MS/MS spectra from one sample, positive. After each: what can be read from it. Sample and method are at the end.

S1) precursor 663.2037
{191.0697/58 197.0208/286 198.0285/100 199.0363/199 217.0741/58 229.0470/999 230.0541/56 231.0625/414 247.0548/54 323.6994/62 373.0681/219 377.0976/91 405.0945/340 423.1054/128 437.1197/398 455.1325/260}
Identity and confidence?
Ion C33H36NaO13+, likely [M+Na]+ of C33H36O13; structure open. Retention time: 5.0 min.
Annotated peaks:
- 191.0697 = C11H11O3+
- 197.0208 = C10H6NaO3+
- 198.0285 = C10H7NaO3+•
- 199.0363 = C10H8NaO3+
- 229.0470 = C11H10NaO4+
- 231.0625 = C11H12NaO4+
- 373.0681 = C20H14NaO6+
- 405.0945 = C21H18NaO7+
- 423.1054 = C21H20NaO8+
- 455.1325 = C22H24NaO9+

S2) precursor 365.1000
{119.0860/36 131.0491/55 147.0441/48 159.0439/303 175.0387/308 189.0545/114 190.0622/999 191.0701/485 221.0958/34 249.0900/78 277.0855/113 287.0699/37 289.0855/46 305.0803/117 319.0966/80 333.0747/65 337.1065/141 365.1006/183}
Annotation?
Mass differences fit CO to 337.1065, C2H4O2 to 305.0803. Candidate ion formulas, none certain: C13H21N2O8S+, score 0.29. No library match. Retention time: 4.4 min.

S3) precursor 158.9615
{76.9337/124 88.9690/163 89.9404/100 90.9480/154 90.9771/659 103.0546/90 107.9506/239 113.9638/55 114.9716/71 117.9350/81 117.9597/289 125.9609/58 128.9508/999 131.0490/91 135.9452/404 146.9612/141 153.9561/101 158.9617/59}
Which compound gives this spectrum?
Likely inorganic or metal-containing ion. Retention time: 4.9 min.

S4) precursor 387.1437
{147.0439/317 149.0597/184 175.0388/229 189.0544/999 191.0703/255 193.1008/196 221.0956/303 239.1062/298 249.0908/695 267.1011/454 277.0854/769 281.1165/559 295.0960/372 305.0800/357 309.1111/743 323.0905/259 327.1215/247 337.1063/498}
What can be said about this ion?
Ion formula probably C21H23O7+. Retention time: 4.3 min.
Annotated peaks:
- 147.0439 = C9H7O2+
- 149.0597 = C9H9O2+
- 175.0388 = C10H7O3+
- 189.0544 = C11H9O3+ (loss of C10H14O4)
- 191.0703 = C11H11O3+ (loss of C10H12O4)
- 193.1008 = C15H13+ (loss of C6H10O7)
- 221.0956 = C16H13O+ (loss of C5H10O6)
- 239.1062 = C16H15O2+ (loss of C5H8O5)
- 249.0908 = C17H13O2+ (loss of C4H10O5)
- 267.1011 = C17H15O3+ (loss of C4H8O4)
- 277.0854 = C18H13O3+ (loss of C3H10O4)
- 295.0960 = C18H15O4+ (loss of C3H8O3)
Structure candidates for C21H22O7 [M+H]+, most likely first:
- C=C1C(=O)C23CC1(OC)CCC2C12C=CC(=O)C(C)(C(=O)O1)C2C3C(=O)OC, p=0.14
- other, p=0.86

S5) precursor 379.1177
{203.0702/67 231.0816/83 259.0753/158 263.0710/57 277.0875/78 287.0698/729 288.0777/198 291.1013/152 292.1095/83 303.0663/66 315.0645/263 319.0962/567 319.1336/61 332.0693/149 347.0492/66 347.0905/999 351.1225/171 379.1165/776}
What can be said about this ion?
Ion formula C22H19O6+; adduct and structure open. Retention time: 4.7 min.
Annotated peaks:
- 203.0702 = C12H11O3+ (loss of C10H8O3)
- 231.0816 = C17H11O+ (loss of C5H8O5)
- 259.0753 = C18H11O2+ (loss of C4H8O4)
- 263.0710 = C17H11O3+ (loss of C5H8O3)
- 287.0698 = C19H11O3+ (loss of C3H8O3)
- 288.0777 = C19H12O3+•
- 291.1013 = C19H15O3+ (loss of C3H4O3)
- 303.0663 = C19H11O4+ (loss of C3H8O2)
- 319.0962 = C20H15O4+ (loss of C2H4O2)
- 332.0693 = C20H12O5+•
- 351.1225 = C21H19O5+ (loss of CO)
- 379.1165 = C22H19O6+ (precursor)

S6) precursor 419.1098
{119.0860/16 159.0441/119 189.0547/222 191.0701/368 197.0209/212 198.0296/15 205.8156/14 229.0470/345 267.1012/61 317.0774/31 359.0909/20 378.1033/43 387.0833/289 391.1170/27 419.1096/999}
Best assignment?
Ion formula probably C22H20NaO7+. Retention time: 5.1 min.
Annotated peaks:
- 119.0860 = C9H11+
- 159.0441 = C10H7O2+
- 189.0547 = C11H9O3+
- 191.0701 = C11H11O3+
- 197.0209 = C10H6NaO3+
- 229.0470 = C11H10NaO4+ (loss of C11H10O3)
- 267.1012 = C17H15O3+ (loss of C5H5NaO4)
- 359.0909 = C22H15O5+ (loss of H5NaO2)
- 387.0833 = C21H16NaO6+ (loss of CH4O)
- 419.1096 = C22H20NaO7+ (precursor)
Structure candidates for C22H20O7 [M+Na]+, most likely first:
- Preussomerin YT2, COC1CCC23Oc4cccc5c4C(Oc4ccc(O)c1c42)(O3)C(OC)CC5=O, p=0.26
- other, p=0.74

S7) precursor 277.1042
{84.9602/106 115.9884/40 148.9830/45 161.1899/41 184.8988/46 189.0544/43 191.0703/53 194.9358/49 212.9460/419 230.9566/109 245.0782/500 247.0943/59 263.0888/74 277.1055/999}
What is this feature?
Ion C13H18NaO5+, likely [M+Na]+ of C13H18O5; structure open. Retention time: 4.5 min.
Annotated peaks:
- 189.0544 = C11H9O3+ (loss of C2H9NaO2)
- 191.0703 = C11H11O3+ (loss of C2H7NaO2)
- 245.0782 = C12H14NaO4+ (loss of CH4O)
- 247.0943 = C12H16NaO4+ (loss of CH2O)
- 263.0888 = C12H16NaO5+ (loss of CH2)
- 277.1055 = C13H18NaO5+ (precursor)

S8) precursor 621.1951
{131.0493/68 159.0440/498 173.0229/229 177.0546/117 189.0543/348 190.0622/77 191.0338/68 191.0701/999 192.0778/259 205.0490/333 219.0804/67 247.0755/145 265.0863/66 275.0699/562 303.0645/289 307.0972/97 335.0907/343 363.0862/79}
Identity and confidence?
Ion formula probably C31H34NaO12+. This ion alone may not settle the call. Retention time: 4.5 min.
Annotated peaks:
- 131.0493 = C9H7O+
- 159.0440 = C10H7O2+
- 177.0546 = C10H9O3+
- 189.0543 = C11H9O3+
- 191.0338 = C10H7O4+
- 191.0701 = C11H11O3+
- 192.0778 = C11H12O3+•
- 205.0490 = C11H9O4+
- 219.0804 = C16H11O+
- 247.0755 = C17H11O2+
- 265.0863 = C17H13O3+
- 275.0699 = C18H11O3+
- 307.0972 = C19H15O4+
- 335.0907 = C20H15O5+
- 363.0862 = C21H15O6+

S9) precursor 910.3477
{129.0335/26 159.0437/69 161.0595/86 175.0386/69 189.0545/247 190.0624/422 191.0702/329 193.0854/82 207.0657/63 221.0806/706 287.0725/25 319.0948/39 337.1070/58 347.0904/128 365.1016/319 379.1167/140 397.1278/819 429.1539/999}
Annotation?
Ion formula probably C46H56NO18+. This ion alone may not settle the call. Retention time: 4.7 min.
Annotated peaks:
- 159.0437 = C10H7O2+
- 161.0595 = C10H9O2+
- 175.0386 = C10H7O3+
- 189.0545 = C11H9O3+
- 190.0624 = C11H10O3+•
- 191.0702 = C11H11O3+
- 193.0854 = C11H13O3+
- 207.0657 = C11H11O4+
- 221.0806 = C12H13O4+
- 337.1070 = C20H17O5+
- 365.1016 = C21H17O6+
- 397.1278 = C22H21O7+
- 429.1539 = C23H25O8+

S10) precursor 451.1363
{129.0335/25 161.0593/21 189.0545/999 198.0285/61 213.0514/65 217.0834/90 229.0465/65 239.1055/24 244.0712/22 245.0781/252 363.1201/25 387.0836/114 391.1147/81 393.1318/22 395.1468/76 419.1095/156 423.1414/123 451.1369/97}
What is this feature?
Ion formula probably C23H24NaO8+. Retention time: 5.1 min.
Annotated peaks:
- 189.0545 = C11H9O3+
- 217.0834 = C11H14NaO3+
- 229.0465 = C11H10NaO4+
- 245.0781 = C12H14NaO4+
- 391.1147 = C21H20NaO6+ (loss of C2H4O2)
- 395.1468 = C21H24NaO6+ (loss of C2O2)
- 419.1095 = C22H20NaO7+ (loss of CH4O)
- 423.1414 = C22H24NaO7+ (loss of CO)
- 451.1369 = C23H24NaO8+ (precursor)

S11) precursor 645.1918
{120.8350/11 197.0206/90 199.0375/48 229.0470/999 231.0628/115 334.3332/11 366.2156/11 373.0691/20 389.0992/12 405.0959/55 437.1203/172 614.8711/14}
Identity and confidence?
Ion formula probably C33H34NaO12+. A better scan would help confirm this. Retention time: 4.8 min.
Annotated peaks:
- 197.0206 = C10H6NaO3+
- 199.0375 = C10H8NaO3+
- 229.0470 = C11H10NaO4+
- 231.0628 = C11H12NaO4+
- 405.0959 = C21H18NaO7+
- 437.1203 = C22H22NaO8+

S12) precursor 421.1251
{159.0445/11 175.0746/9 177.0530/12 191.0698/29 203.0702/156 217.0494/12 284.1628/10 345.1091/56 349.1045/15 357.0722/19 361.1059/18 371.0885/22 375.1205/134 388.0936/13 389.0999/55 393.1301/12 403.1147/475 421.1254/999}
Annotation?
Ion C22H22NaO7+, likely [M+Na]+ of C22H22O7; structure open. Retention time: 5.0 min.
Annotated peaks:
- 191.0698 = C11H11O3+
- 203.0702 = C12H11O3+
- 345.1091 = C20H18NaO4+ (loss of C2H4O3)
- 375.1205 = C21H20NaO5+ (loss of CH2O2)
- 389.0999 = C21H18NaO6+ (loss of CH4O)
- 403.1147 = C22H20NaO6+ (loss of H2O)
- 421.1254 = C22H22NaO7+ (precursor)

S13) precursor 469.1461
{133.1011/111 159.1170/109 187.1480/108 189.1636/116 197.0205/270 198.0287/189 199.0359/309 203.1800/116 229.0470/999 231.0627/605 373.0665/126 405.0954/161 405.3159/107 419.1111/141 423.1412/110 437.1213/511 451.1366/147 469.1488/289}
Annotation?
Mass differences fit H2O to 451.1366, CH4O to 437.1213, CH2O2 to 423.1412. Small ions: 159.1170 C12H15+, 133.1011 C10H13+. Candidate ion formulas, none certain: C21H29N2O6S2+, score 0.15. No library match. Retention time: 4.4 min.

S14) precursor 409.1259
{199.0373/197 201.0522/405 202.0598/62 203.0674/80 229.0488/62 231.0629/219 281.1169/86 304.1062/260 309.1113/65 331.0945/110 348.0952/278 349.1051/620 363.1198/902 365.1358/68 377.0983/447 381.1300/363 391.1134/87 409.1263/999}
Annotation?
Ion C21H22NaO7+, likely [M+Na]+ of C21H22O7; structure open. Retention time: 4.5 min.
Annotated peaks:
- 199.0373 = C10H8NaO3+
- 201.0522 = C10H10NaO3+
- 203.0674 = C10H12NaO3+
- 229.0488 = C13H9O4+ (loss of C8H13NaO3)
- 231.0629 = C11H12NaO4+ (loss of C10H10O3)
- 281.1169 = C18H17O3+ (loss of C3H5NaO4)
- 331.0945 = C19H16NaO4+ (loss of C2H6O3)
- 349.1051 = C19H18NaO5+ (loss of C2H4O2)
- 363.1198 = C20H20NaO5+ (loss of CH2O2)
- 365.1358 = C20H22NaO5+ (loss of CO2)
- 409.1263 = C21H22NaO7+ (precursor)

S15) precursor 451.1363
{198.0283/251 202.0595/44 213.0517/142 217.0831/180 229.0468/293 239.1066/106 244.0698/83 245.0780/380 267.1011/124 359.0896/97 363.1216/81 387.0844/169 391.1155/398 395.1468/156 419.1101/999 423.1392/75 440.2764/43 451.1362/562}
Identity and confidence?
Ion C23H24NaO8+, likely [M+Na]+ of C23H24O8; structure open. Retention time: 4.6 min.
Annotated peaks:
- 198.0283 = C10H7NaO3+•
- 213.0517 = C11H10NaO3+
- 217.0831 = C11H14NaO3+
- 229.0468 = C11H10NaO4+
- 239.1066 = C16H15O2+
- 245.0780 = C12H14NaO4+
- 267.1011 = C17H15O3+ (loss of C6H9NaO5)
- 359.0896 = C20H16NaO5+ (loss of C3H8O3)
- 363.1216 = C20H20NaO5+ (loss of C3H4O3)
- 391.1155 = C21H20NaO6+ (loss of C2H4O2)
- 395.1468 = C21H24NaO6+ (loss of C2O2)
- 419.1101 = C22H20NaO7+ (loss of CH4O)
- 451.1362 = C23H24NaO8+ (precursor)

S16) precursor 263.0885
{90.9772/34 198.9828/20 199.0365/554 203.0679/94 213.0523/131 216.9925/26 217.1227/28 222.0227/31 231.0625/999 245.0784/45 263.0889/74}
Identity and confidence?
Ion formula probably C12H16NaO5+. This ion alone may not settle the call. Retention time: 4.5 min.
Annotated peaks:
- 203.0679 = C10H12NaO3+ (loss of C2H4O2)
- 231.0625 = C11H12NaO4+ (loss of CH4O)
- 245.0784 = C12H14NaO4+ (loss of H2O)
- 263.0889 = C12H16NaO5+ (precursor)

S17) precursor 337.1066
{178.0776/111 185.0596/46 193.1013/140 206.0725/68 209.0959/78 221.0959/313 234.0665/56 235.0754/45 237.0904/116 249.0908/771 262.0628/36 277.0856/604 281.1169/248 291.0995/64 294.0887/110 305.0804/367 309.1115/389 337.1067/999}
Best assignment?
Ion formula probably C20H17O5+. Retention time: 4.8 min.
Annotated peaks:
- 178.0776 = C14H10+•
- 185.0596 = C12H9O2+ (loss of C8H8O3)
- 193.1013 = C15H13+ (loss of C5H4O5)
- 209.0959 = C15H13O+ (loss of C5H4O4)
- 221.0959 = C16H13O+ (loss of C4H4O4)
- 235.0754 = C16H11O2+ (loss of C4H6O3)
- 237.0904 = C16H13O2+ (loss of C4H4O3)
- 249.0908 = C17H13O2+ (loss of C3H4O3)
- 277.0856 = C18H13O3+ (loss of C2H4O2)
- 281.1169 = C18H17O3+ (loss of C2O2)
- 294.0887 = C18H14O4+•
- 305.0804 = C19H13O4+ (loss of CH4O)
- 309.1115 = C19H17O4+ (loss of CO)
- 337.1067 = C20H17O5+ (precursor)

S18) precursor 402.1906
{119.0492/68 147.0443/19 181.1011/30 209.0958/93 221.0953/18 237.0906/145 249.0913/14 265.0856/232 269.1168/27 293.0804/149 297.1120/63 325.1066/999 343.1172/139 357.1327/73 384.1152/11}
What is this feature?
Ion formula probably C22H28NO6+. This ion alone may not settle the call. Retention time: 4.6 min.
Annotated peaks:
- 119.0492 = C8H7O+
- 209.0958 = C15H13O+ (loss of C7H15NO5)
- 237.0906 = C16H13O2+ (loss of C6H15NO4)
- 297.1120 = C18H17O4+ (loss of C4H11NO2)
- 325.1066 = C19H17O5+ (loss of C3H11NO)
- 343.1172 = C19H19O6+ (loss of C3H9N)
- 357.1327 = C20H21O6+ (loss of C2H7N)

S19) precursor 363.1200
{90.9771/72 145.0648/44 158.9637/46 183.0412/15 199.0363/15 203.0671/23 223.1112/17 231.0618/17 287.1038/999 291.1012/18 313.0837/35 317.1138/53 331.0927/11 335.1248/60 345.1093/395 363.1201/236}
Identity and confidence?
Ion C20H20NaO5+, likely [M+Na]+ of C20H20O5; structure open. Retention time: 5.2 min.
Annotated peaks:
- 145.0648 = C10H9O+
- 287.1038 = C18H16NaO2+ (loss of C2H4O3)
- 335.1248 = C19H20NaO4+ (loss of CO)
- 345.1093 = C20H18NaO4+ (loss of H2O)
- 363.1201 = C20H20NaO5+ (precursor)

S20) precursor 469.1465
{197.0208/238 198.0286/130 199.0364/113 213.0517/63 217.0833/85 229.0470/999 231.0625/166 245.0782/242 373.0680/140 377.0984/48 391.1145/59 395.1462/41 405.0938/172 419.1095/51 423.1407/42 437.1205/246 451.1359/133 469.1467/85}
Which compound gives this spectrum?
Ion formula probably C23H26NaO9+. Possibly formed in the source. Retention time: 5.2 min.
Annotated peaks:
- 197.0208 = C10H6NaO3+
- 198.0286 = C10H7NaO3+•
- 199.0364 = C10H8NaO3+
- 213.0517 = C11H10NaO3+
- 217.0833 = C11H14NaO3+
- 229.0470 = C11H10NaO4+
- 231.0625 = C11H12NaO4+
- 245.0782 = C12H14NaO4+
- 391.1145 = C21H20NaO6+ (loss of C2H6O3)
- 395.1462 = C21H24NaO6+ (loss of C2H2O3)
- 423.1407 = C22H24NaO7+ (loss of CH2O2)
- 437.1205 = C22H22NaO8+ (loss of CH4O)
- 451.1359 = C23H24NaO8+ (loss of H2O)
- 469.1467 = C23H26NaO9+ (precursor)

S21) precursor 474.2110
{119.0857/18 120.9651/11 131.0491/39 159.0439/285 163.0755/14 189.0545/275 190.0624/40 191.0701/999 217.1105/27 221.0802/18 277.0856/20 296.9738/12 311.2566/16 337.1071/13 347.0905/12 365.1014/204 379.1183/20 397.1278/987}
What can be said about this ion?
Tentatively CCOC(=O)C=Cc1ccc(OCOc2ccc(C=CC(=O)OCC)cc2OC)c(OC)c1 or a related isomer (C25H28O8, [M+NH4]+). Class: Cinnamic acids and derivatives. Retention time: 5.2 min.
Annotated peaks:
- 159.0439 = C10H7O2+
- 189.0545 = C11H9O3+
- 191.0701 = C11H11O3+
- 397.1278 = C22H21O7+ (loss of C3H11NO)

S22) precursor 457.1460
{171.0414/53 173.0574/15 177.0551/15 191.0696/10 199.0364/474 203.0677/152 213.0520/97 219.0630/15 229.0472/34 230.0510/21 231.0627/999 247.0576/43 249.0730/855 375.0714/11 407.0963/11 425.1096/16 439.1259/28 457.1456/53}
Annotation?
Ion C22H26NaO9+, likely [M+Na]+ of C22H26O9; structure open. Retention time: 4.7 min.
Annotated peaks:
- 171.0414 = C9H8NaO2+
- 199.0364 = C10H8NaO3+
- 203.0677 = C10H12NaO3+
- 213.0520 = C11H10NaO3+
- 231.0627 = C11H12NaO4+
- 247.0576 = C11H12NaO5+
- 249.0730 = C11H14NaO5+
- 457.1456 = C22H26NaO9+ (precursor)

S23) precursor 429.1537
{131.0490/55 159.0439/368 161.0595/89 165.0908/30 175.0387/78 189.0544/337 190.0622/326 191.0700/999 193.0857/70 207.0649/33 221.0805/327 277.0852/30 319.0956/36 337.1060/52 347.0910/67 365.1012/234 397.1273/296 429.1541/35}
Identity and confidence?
Ion C23H25O8+, likely [M+H]+ of C23H24O8; structure open. Retention time: 5.0 min.
Annotated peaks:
- 131.0490 = C9H7O+
- 159.0439 = C10H7O2+
- 161.0595 = C10H9O2+
- 175.0387 = C10H7O3+
- 189.0544 = C11H9O3+
- 190.0622 = C11H10O3+•
- 191.0700 = C11H11O3+
- 193.0857 = C11H13O3+
- 221.0805 = C12H13O4+
- 347.0910 = C21H15O5+ (loss of C2H10O3)
- 429.1541 = C23H25O8+ (precursor)
Structure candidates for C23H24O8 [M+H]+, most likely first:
- COC(=O)C=Cc1ccc(OCOc2ccc(C=CC(=O)OC)cc2OC)c(OC)c1, p=0.18
- COC(=O)C=Cc1cc(OC)c2c(c1)C(C(=O)OC)C(c1ccc(OC)c(OC)c1)O2, p=0.07
- other, p=0.75

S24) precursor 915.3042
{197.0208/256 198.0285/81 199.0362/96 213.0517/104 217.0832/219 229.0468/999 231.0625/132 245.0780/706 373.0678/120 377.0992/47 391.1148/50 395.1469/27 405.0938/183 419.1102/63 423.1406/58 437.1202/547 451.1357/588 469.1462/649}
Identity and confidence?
Ion formula probably C46H52NaO18+. Retention time: 4.8 min.
Annotated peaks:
- 197.0208 = C10H6NaO3+
- 199.0362 = C10H8NaO3+
- 213.0517 = C11H10NaO3+
- 217.0832 = C11H14NaO3+
- 229.0468 = C11H10NaO4+
- 231.0625 = C11H12NaO4+
- 245.0780 = C12H14NaO4+
- 373.0678 = C20H14NaO6+
- 377.0992 = C20H18NaO6+
- 391.1148 = C21H20NaO6+
- 405.0938 = C21H18NaO7+
- 419.1102 = C22H20NaO7+
- 437.1202 = C22H22NaO8+
- 451.1357 = C23H24NaO8+
- 469.1462 = C23H26NaO9+

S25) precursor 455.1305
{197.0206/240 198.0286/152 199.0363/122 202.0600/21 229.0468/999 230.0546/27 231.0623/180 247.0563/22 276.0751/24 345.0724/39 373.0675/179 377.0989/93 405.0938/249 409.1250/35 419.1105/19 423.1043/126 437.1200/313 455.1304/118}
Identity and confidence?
Ion formula probably C22H24NaO9+. Retention time: 4.7 min.
Annotated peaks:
- 197.0206 = C10H6NaO3+
- 198.0286 = C10H7NaO3+•
- 199.0363 = C10H8NaO3+
- 229.0468 = C11H10NaO4+
- 231.0623 = C11H12NaO4+
- 377.0989 = C20H18NaO6+ (loss of C2H6O3)
- 423.1043 = C21H20NaO8+ (loss of CH4O)
- 437.1200 = C22H22NaO8+ (loss of H2O)
- 455.1304 = C22H24NaO9+ (precursor)

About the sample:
Species: Stachytarpheta cayennensis
Acquired on: Q Exactive
Sample: extract: methanol-water (4:1); material: plant; latitude and longitude as deposited: 21.59 N, 157.96 W; method: C18 reverse phase, positive mode, Q Exactive
Dataset: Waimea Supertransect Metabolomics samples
